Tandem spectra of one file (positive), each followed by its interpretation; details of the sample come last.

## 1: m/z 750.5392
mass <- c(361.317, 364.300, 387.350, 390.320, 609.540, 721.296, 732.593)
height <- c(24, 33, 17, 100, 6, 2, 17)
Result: Ion formula probably C43H77NO7P+. This scan alone may not settle the call. Observed at 1201 s.

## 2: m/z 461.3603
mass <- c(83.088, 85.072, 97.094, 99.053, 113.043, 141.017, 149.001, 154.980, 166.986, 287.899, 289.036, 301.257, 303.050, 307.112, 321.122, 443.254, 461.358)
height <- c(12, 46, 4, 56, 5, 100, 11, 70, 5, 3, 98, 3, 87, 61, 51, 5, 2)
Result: The ion is C29H49O4+. This scan alone may not settle the call. Some main peaks are unassigned, so the spectrum may be mixed. Observed at 957 s.

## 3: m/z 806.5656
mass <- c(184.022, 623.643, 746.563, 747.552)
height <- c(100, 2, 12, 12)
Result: Ion formula probably C46H81NO8P+. This scan alone may not settle the call. Observed at 1053 s.

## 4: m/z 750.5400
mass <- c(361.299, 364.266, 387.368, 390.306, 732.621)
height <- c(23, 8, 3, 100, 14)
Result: The ion is C43H77NO7P+. This scan alone may not settle the call. Observed at 1209 s.

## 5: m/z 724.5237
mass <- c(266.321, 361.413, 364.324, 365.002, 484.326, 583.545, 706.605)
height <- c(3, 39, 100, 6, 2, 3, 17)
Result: The ion is C41H75NO7P+. This scan alone may not settle the call. Observed at 1192 s.

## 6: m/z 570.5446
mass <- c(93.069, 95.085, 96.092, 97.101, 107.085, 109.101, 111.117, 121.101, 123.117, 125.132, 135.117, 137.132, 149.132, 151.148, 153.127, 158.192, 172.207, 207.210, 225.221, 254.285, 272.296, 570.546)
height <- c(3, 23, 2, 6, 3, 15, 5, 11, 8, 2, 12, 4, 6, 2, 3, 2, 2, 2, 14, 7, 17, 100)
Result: By mass alone: 153.127 C10H17O+, 151.148 C11H19+, 149.132 C11H17+, 137.132 C10H17+, 135.117 C10H15+, 125.132 C9H17+, 123.117 C9H15+, 121.101 C9H13+, 111.117 C8H15+, 109.101 C8H13+, 107.085 C8H11+, 97.101 C7H13+, 95.085 C7H11+, 93.069 C7H9+. No confident formula. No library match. Observed at 938 s.

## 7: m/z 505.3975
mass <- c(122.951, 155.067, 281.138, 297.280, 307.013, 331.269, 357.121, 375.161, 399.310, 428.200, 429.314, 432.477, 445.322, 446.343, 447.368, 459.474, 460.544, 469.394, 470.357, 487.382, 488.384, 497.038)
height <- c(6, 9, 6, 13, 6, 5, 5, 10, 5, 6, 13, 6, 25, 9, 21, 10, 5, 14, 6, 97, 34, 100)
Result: Ion formula probably C30H53N2O4+. This scan alone may not settle the call. Observed at 939 s.

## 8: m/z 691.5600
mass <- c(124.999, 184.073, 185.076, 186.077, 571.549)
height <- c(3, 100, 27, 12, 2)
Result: Likely inorganic or metal-containing ion. This scan alone may not settle the call. Observed at 1016 s.

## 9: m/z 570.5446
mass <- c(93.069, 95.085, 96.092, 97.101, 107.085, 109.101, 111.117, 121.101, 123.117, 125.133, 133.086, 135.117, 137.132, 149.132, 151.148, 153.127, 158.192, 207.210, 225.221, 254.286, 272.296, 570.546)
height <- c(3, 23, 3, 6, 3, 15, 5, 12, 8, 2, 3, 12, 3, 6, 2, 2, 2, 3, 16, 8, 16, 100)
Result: By mass alone: 153.127 C10H17O+, 151.148 C11H19+, 149.132 C11H17+, 137.132 C10H17+, 135.117 C10H15+, 133.086 C6H13O3+, 125.133 C9H17+, 123.117 C9H15+, 121.101 C9H13+, 111.117 C8H15+, 109.101 C8H13+, 107.085 C8H11+, 97.101 C7H13+, 95.085 C7H11+, 93.069 C7H9+. No confident formula. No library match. Observed at 950 s.

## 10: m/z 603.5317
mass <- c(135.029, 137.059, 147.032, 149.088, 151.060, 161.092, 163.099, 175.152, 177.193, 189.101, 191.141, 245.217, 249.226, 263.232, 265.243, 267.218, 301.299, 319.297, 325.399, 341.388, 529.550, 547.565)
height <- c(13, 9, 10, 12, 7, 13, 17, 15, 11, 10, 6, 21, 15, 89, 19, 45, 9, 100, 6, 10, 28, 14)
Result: Ion formula probably C39H71O4+. Observed at 1009 s.

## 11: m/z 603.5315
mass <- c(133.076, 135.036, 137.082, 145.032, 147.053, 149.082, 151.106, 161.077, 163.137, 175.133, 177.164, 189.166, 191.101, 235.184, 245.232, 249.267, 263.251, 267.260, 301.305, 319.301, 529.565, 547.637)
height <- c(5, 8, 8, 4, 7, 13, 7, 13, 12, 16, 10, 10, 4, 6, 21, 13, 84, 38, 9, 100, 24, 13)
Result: Ion formula probably C39H71O4+. Observed at 1019 s.

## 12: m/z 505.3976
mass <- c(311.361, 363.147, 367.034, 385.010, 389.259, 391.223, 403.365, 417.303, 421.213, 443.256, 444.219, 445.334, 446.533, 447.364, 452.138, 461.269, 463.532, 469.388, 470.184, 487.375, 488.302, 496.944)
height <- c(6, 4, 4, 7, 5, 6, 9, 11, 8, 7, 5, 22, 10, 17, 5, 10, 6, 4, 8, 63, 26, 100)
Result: Ion formula probably C30H53N2O4+. This scan alone may not settle the call. Some main peaks are unassigned, so the spectrum may be mixed. Observed at 950 s.

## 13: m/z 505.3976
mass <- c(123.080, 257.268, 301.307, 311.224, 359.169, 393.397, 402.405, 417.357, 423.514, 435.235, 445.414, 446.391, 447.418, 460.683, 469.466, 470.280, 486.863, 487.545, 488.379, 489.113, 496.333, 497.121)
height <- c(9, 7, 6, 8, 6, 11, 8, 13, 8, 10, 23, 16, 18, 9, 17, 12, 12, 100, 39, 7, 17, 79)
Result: Ion formula probably C30H53N2O4+. This scan alone may not settle the call. Some main peaks are unassigned, so the spectrum may be mixed. Observed at 961 s.

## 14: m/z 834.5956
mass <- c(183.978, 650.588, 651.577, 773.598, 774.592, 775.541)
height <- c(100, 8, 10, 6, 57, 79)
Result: Ion formula probably C48H85NO8P+. Observed at 1169 s.

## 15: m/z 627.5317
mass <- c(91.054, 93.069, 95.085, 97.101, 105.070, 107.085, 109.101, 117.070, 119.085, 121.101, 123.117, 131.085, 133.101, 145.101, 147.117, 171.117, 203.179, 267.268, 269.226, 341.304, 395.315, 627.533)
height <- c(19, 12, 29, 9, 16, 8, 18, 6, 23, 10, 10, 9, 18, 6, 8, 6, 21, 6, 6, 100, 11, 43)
assignment <- c("C7H7+", "C7H9+", "C7H11+", "C7H13+", "C8H9+", "C8H11+", "C8H13+", "C9H9+", "C9H11+", "C9H13+", "C9H15+", "C10H11+", "C10H13+", "C11H13+", "C11H15+", "C13H15+", "C15H23+", "C18H35O+", "C20H29+", "C21H41O3+", "C24H43O4+", "C41H71O4+ precursor")
Result: Ion formula probably C41H71O4+. Observed at 1001 s.

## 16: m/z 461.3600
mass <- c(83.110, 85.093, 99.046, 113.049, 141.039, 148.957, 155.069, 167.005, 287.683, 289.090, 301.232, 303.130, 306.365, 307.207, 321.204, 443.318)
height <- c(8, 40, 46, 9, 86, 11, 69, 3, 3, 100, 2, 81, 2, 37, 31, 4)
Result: Ion formula probably C29H49O4+. This scan alone may not settle the call. Some main peaks are unassigned, so the spectrum may be mixed. Observed at 970 s.

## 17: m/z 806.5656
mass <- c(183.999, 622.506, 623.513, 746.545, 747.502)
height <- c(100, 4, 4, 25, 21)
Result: Ion formula probably C46H81NO8P+. Observed at 1033 s.

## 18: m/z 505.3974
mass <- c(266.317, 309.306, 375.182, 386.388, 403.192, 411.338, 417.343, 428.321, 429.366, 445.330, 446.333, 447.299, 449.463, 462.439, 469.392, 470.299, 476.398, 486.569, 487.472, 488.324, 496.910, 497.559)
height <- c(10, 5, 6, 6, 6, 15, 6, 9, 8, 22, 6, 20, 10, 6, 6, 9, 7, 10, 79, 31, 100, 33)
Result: Ion formula probably C30H53N2O4+. This scan alone may not settle the call. Some main peaks are unassigned, so the spectrum may be mixed. Observed at 1051 s.

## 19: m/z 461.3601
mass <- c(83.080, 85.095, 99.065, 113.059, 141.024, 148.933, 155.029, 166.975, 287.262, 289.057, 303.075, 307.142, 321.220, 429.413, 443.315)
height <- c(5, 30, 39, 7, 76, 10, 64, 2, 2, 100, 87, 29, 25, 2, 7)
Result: The ion is C29H49O4+. This scan alone may not settle the call. Some main peaks are unassigned, so the spectrum may be mixed. Observed at 997 s.

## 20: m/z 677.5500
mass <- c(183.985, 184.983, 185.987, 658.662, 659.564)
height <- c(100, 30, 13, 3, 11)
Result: Likely inorganic or metal-containing ion. Observed at 939 s.

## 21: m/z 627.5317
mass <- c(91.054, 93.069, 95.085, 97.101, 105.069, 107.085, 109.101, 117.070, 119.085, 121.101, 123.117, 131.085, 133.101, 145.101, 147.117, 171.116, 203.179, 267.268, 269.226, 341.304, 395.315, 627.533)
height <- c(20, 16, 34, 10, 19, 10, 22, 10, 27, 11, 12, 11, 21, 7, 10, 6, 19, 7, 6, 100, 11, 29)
assignment <- c("C7H7+", "C7H9+", "C7H11+", "C7H13+", "C8H9+", "C8H11+", "C8H13+", "C9H9+", "C9H11+", "C9H13+", "C9H15+", "C10H11+", "C10H13+", "C11H13+", "C11H15+", "C13H15+", "C15H23+", "C18H35O+", "C20H29+", "C21H41O3+", "C24H43O4+", "C41H71O4+ precursor")
Result: Ion formula probably C41H71O4+. Observed at 1012 s.

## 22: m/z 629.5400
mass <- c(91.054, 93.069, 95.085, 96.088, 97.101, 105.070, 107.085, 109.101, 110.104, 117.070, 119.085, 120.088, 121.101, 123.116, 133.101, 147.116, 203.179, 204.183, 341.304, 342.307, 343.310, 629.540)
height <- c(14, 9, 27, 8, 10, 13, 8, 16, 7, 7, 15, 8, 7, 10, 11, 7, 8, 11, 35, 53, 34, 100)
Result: By mass alone: 147.116 C11H15+, 133.101 C10H13+, 123.116 C9H15+, 121.101 C9H13+, 119.085 C9H11+, 117.070 C9H9+, 109.101 C8H13+, 105.070 C8H9+, 97.101 C7H13+, 95.085 C7H11+, 93.069 C7H9+, 91.054 C7H7+. Commonly read as 91.054 (benzyl or tropylium), though other structures fit. No confident formula. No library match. Observed at 1002 s.

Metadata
Acquired on: LTQ Velos ETD
Preparation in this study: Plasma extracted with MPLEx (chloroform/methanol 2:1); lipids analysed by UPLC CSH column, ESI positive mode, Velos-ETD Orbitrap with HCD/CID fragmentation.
Run type: pooled QC
Method: LC-MS/MS lipidomics, positive mode
Title: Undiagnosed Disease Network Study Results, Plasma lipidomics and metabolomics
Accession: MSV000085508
